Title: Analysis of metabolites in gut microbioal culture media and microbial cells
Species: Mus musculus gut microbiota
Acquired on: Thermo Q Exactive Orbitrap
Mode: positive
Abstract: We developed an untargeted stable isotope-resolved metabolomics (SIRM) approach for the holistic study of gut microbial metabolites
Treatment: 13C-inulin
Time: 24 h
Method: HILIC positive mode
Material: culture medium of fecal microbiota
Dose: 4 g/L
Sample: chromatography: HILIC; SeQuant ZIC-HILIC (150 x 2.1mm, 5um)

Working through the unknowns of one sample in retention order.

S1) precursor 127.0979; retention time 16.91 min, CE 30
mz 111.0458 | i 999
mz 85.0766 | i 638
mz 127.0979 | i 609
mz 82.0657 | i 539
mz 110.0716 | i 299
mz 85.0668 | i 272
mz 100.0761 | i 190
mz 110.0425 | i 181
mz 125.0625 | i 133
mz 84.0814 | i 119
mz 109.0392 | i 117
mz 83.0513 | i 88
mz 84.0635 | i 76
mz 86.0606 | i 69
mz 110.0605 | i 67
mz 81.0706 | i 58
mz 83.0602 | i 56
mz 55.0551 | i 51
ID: The ion is C5H11N4+. The spectrum may be mixed.

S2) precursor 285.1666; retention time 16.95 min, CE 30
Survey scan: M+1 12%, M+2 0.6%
mz 285.1666 | i 999 | annotation precursor
mz 209.0920 | i 432
mz 251.1136 | i 284
mz 268.1401 | i 255 | annotation C11H18N5O3+ (NH3 lost)
mz 226.1184 | i 235 | annotation C10H16N3O3+ (CH5N3 lost)
mz 208.1079 | i 161 | annotation C10H14N3O2+ (CH7N3O lost)
mz 225.1344 | i 80 | annotation C10H17N4O2+ (CH4N2O lost)
mz 181.0970 | i 73 | annotation C9H13N2O2+ (C2H8N4O lost)
mz 267.1560 | i 67 | annotation C11H19N6O2+ (H2O lost)
mz 210.0955 | i 49
mz 269.1444 | i 36
mz 252.1173 | i 35
mz 227.1221 | i 25
mz 112.0872 | i 25 | annotation C5H10N3+ (C6H11N3O3 lost)
mz 70.0658 | i 19 | annotation C4H8N+
mz 115.0869 | i 19 | annotation C5H11N2O+ (C6H10N4O2 lost)
mz 234.0873 | i 17
mz 243.1449 | i 16
ID: Likely formula C11H20N6O3 ([M+H]+, ion C11H21N6O3+). (p = 0.79)

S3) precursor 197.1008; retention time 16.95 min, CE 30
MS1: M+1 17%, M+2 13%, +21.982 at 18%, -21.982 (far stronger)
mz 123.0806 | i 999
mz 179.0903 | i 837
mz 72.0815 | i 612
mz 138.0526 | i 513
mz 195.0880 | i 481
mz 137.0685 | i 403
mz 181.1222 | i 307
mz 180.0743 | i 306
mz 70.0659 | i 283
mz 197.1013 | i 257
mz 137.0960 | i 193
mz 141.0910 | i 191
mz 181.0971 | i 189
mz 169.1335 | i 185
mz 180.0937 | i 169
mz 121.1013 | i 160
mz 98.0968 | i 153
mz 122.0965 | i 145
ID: Likely formula C6H14N4O2 ([M+Na]+, ion C6H14N4NaO2+).

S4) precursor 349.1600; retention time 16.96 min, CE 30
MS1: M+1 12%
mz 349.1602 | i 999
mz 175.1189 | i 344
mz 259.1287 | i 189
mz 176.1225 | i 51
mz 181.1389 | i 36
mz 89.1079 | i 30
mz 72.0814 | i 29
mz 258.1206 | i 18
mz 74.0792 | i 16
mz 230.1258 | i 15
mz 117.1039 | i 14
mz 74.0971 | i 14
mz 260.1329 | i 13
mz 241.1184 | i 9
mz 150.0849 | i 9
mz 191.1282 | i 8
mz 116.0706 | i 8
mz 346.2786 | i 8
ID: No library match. No formula scored well. Low-mass fragments fit 89.1079 C4H13N2+, 72.0814 C4H10N+.

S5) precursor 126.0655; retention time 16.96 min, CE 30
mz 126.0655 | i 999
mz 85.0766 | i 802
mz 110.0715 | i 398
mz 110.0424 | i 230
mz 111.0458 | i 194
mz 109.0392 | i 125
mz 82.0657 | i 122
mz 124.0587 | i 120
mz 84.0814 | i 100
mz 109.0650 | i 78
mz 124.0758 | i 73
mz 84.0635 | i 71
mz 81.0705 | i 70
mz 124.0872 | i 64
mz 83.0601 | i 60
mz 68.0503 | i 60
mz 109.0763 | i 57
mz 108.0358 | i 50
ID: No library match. No formula scored well. Precursor loses NH3 to 109.0392. Low-mass fragments fit 109.0392 C5H5N2O+, 83.0601 C4H7N2+, 82.0657 C5H8N+, 68.0503 C4H6N+.

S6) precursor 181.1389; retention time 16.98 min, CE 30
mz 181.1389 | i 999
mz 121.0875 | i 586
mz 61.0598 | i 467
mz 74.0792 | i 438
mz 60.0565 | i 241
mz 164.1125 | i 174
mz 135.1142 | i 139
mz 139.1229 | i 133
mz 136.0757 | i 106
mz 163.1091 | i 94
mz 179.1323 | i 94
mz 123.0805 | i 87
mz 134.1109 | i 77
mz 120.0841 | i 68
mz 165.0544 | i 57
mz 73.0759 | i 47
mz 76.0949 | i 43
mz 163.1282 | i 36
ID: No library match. No formula scored well. Precursor loses NH3 to 164.1125.

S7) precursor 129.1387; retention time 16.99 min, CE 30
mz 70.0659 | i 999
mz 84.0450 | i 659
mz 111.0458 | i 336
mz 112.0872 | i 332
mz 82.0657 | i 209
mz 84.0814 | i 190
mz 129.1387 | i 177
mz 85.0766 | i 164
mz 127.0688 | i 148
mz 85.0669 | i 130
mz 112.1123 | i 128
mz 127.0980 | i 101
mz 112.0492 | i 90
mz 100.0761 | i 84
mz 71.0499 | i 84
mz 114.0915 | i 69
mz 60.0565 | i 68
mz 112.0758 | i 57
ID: Likely formula C7H16N2 ([M+H]+, ion C7H17N2+). The spectrum may be mixed.

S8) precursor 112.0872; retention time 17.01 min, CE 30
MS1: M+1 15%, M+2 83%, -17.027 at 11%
mz 70.0659 | i 999 | annotation C4H8N+ (CH2N2 lost)
mz 95.0608 | i 495 | annotation C5H7N2+ (NH3 lost)
mz 96.0812 | i 304
mz 112.0872 | i 230 | annotation precursor
mz 83.0610 | i 50 | annotation C4H7N2+ (CH3N lost)
mz 68.0503 | i 44 | annotation C4H6N+ (CH4N2 lost)
mz 72.0815 | i 44 | annotation C4H10N+ (CN2 lost)
mz 58.0660 | i 43 | annotation C3H8N+ (C2H2N2 lost)
mz 55.0552 | i 33
mz 71.0693 | i 33
mz 84.0813 | i 30
mz 56.0504 | i 28
mz 93.0703 | i 22
mz 97.0765 | i 22
ID: [M+H]+ of C5H9N3, probably Histamine, NCCc1c[nH]cn1. (p = 0.76).
Chance of each structure for C5H9N3 [M+H]+: Histamine, NCCc1c[nH]cn1 76% | something else 24%
